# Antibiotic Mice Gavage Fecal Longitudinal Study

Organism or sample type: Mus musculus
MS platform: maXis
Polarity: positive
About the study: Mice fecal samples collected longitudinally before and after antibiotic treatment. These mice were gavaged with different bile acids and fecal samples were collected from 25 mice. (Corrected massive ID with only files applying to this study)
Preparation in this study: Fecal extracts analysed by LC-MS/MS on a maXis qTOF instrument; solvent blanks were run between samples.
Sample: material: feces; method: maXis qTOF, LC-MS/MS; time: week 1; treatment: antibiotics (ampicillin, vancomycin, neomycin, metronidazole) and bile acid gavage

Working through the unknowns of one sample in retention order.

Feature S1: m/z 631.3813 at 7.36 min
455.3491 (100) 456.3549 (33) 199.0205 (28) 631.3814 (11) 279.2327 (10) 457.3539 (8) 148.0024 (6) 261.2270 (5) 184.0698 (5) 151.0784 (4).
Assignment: Likely formula C34H56O9 ([M+Na]+, ion C34H56NaO9+).
Assigned peaks: 631.3814 C34H56NaO9+ (precursor) | 455.3491 C28H48NaO3+ | 279.2327 C18H31O2+ | 199.0205 C6H8NaO6+

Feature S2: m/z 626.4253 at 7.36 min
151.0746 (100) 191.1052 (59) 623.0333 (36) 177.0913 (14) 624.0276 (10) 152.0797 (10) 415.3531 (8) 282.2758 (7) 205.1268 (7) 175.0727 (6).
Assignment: Tentative composition C34H60NO9+. This scan alone may not settle the call.
Assigned peaks: 191.1052 C12H15O2+ | 177.0913 C11H13O2+ | 151.0746 C9H11O2+

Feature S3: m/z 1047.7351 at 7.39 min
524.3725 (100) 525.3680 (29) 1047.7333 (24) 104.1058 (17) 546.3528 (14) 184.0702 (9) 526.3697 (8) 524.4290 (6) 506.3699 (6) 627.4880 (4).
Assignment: The ion is C52H109N2O14P2+. Much of the strong signal is not assigned to this ion.

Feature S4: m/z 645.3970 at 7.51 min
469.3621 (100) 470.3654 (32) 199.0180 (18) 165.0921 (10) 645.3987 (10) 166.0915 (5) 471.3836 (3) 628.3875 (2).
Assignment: Tentative composition C35H58NaO9+. This scan alone may not settle the call.
Assigned peaks: 645.3987 C35H58NaO9+ (precursor) | 469.3621 C29H50NaO3+

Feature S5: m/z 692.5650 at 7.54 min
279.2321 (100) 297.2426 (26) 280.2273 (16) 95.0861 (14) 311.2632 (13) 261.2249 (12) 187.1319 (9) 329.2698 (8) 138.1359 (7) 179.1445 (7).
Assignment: By mass alone: 95.0861 C7H11+.

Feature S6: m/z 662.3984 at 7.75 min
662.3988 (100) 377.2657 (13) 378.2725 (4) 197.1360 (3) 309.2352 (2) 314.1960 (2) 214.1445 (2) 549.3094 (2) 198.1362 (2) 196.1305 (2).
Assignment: [M+Na]+ of C33H57N3O9; probably Enniatin B, CC(C)C1OC(=O)C(C(C)C)N(C)C(=O)C(C(C)C)OC(=O)C(C(C)C)N(C)C(=O)C(C(C)C)OC(=O)C(C(C)C)N(C)C1=O or a near isomer. Class: Peptidomimetics.
Assigned peaks: 662.3988 C33H57N3NaO9+ (precursor) | 314.1960 C16H28NO5+ | 214.1445 C12H19N2Na+• | 196.1305 C9H19NNaO2+
Ranked candidates for C33H57N3O9 [M+Na]+: Enniatin B, CC(C)C1OC(=O)C(C(C)C)N(C)C(=O)C(C(C)C)OC(=O)C(C(C)C)N(C)C(=O)C(C(C)C)OC(=O)C(C(C)C)N(C)C1=O: 0.36 | CCC(C)C1OC(=O)C(C(C)C)N(C)C(=O)C(C(C)C)OC(=O)C(C(C)C)N(C)C(=O)C(C(C)C)OC(=O)C(C(C)C)NC1=O: 0.04 | CCC(C)C1C(=O)OC(C(C)C)C(=O)N(C)C(CC)C(=O)OC(C(C)C)C(=O)N(C)C(C(C)C)C(=O)OC(C(C)C)C(=O)N1C (in silico): 0.03 | not listed: 0.57

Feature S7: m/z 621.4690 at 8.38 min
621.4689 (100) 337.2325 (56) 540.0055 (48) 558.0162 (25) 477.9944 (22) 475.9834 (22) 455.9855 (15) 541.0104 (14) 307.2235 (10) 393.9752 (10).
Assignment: Tentative composition C35H66NaO7+. This scan alone may not settle the call.

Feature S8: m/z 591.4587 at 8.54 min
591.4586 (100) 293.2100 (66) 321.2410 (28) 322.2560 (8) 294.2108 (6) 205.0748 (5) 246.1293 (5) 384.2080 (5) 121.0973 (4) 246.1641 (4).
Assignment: Tentative composition C34H64NaO6+. This scan alone may not settle the call.
Assigned peaks: 591.4586 C34H64NaO6+ (precursor) | 321.2410 C20H33O3+ | 293.2100 C18H29O3+

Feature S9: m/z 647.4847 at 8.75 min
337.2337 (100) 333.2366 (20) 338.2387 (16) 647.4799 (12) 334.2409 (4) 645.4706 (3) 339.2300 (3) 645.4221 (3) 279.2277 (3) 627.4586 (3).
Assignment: Likely formula C37H68O7 ([M+Na]+, ion C37H68NaO7+). This ion alone may not settle the call.
Assigned peaks: 647.4799 C37H68NaO7+ (precursor) | 337.2337 C18H34NaO4+

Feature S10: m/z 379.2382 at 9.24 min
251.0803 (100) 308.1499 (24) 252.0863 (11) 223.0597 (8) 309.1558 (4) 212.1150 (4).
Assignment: Tentatively 1,4-bis(pentylamino)anthracene-9,10-dione, CCCCCNc1ccc(NCCCCC)c2c1C(=O)c1ccccc1C2=O (C24H30N2O2, [M+H]+). Class: Anthracenes.
Assigned peaks: 308.1499 C19H20N2O2+• | 251.0803 C15H11N2O2+
Ranked candidates for C24H30N2O2 [M+H]+: 1,4-bis(pentylamino)anthracene-9,10-dione, CCCCCNc1ccc(NCCCCC)c2c1C(=O)c1ccccc1C2=O: 0.51 | 1,4-bis(3-methylbutylamino)anthracene-9,10-dione, CC(C)CCNc1ccc(NCCC(C)C)c2c1C(=O)c1ccccc1C2=O: 0.10 | not listed: 0.39

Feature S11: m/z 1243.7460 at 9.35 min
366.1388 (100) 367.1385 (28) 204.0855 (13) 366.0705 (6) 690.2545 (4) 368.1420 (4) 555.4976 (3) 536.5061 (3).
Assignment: Tentative composition C60H111N2O24+. This scan alone may not settle the call.
Assigned peaks: 367.1385 C18H23O8+ | 366.1388 C14H24NO10+ | 204.0855 C8H14NO5+
Ranked candidates for C60H110N2O24 [M+H]+: GA1 t18:0/16:1, CCCCCCCCCC=CCCCCC(=O)NC(COC1OC(CO)C(OC2OC(CO)C(OC3OC(CO)C(O)C(OC4OC(CO)C(O)C(O)C4O)C3NC(C)=O)C(O)C2O)C(O)C1O)C(O)C(O)CCCCCCCCCCCCCC: 0.11 | Gb4Cer t18:0/16:1, CCCCCCC=CCCCCCCCC(=O)NC(COC1OC(CO)C(OC2OC(CO)C(OC3OC(CO)C(O)C(OC4OC(CO)C(O)C(O)C4NC(C)=O)C3O)C(O)C2O)C(O)C1O)C(O)C(O)CCCCCCCCCCCCCC: 0.07 | iGb4Cer t18:0/16:1, CCCCCCC=CCCCCCCCC(=O)NC(COC1OC(CO)C(OC2OC(CO)C(O)C(OC3OC(CO)C(O)C(OC4OC(CO)C(O)C(O)C4NC(C)=O)C3O)C2O)C(O)C1O)C(O)C(O)CCCCCCCCCCCCCC: 0.03 | not listed: 0.79

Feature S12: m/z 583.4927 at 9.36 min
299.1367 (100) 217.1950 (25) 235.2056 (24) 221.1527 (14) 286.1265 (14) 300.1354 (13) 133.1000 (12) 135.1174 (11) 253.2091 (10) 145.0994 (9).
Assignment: Tentative composition C35H67O6+. This ion alone may not settle the call. Much of the strong signal is not assigned to this ion.

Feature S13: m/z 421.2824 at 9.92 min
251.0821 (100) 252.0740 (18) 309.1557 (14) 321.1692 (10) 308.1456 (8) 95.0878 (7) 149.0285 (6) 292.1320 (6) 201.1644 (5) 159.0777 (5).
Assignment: Likely formula C27H36N2O2 ([M+H]+, ion C27H37N2O2+). Class: Anthracenes. This scan alone may not settle the call.
Assigned peaks: 292.1320 C19H18NO2+ | 251.0821 C15H11N2O2+
Ranked candidates for C27H36N2O2 [M+H]+: 1-(2-ethylhexylamino)-4-(pentylamino)anthracene-9,10-dione, CCCCCNc1ccc(NCC(CC)CCCC)c2c1C(=O)c1ccccc1C2=O: 0.08 | CCCCCCCCNc1ccc(NCCCCC)c2c1C(=O)c1ccccc1C2=O (in silico): 0.08 | CCCCC(CC)CNc1ccc(NCCC(C)C)c2c1C(=O)c1ccccc1C2=O: 0.07 | not listed: 0.77

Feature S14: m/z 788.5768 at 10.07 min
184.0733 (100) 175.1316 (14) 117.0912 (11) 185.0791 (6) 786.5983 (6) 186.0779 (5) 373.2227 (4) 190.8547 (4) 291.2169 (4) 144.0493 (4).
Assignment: Tentative composition C43H83NO9P+.
Assigned peaks: 184.0733 C5H15NO4P+ | 175.1316 C9H19O3+ | 117.0912 C6H13O2+

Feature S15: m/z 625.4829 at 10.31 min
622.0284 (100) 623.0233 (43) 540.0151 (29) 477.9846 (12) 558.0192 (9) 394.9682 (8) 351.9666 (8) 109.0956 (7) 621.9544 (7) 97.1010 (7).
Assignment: By mass alone: 97.1010 C7H13+.
